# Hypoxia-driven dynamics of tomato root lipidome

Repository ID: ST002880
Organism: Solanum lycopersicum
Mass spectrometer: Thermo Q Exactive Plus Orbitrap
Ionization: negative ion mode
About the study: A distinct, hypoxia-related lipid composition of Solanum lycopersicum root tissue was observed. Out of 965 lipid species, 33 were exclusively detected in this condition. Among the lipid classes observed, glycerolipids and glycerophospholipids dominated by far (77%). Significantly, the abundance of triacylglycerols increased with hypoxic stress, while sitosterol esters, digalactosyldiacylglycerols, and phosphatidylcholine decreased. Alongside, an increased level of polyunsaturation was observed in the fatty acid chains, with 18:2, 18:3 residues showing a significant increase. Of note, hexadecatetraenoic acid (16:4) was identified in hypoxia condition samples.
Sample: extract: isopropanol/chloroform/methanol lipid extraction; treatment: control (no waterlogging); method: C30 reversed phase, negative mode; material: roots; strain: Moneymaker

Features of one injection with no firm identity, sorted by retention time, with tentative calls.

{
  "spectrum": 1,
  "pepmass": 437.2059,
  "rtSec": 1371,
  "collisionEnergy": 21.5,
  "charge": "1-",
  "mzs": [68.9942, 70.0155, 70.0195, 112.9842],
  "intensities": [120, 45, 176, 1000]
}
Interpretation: Best ion formula, uncertain: C23H30N2NaO5-. Another ion of the same compound would help confirm this.

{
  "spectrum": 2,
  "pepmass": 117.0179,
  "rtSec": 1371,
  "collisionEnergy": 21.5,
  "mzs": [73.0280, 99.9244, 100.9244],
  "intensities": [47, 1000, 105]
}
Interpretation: Reads as inorganic or metal-containing ion. This scan alone may not settle the call. The spectrum may be mixed.

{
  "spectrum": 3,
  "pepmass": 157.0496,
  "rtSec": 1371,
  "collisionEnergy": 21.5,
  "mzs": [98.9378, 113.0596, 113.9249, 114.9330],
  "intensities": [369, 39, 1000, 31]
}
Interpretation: Reads as inorganic or metal-containing ion. The spectrum may be mixed.
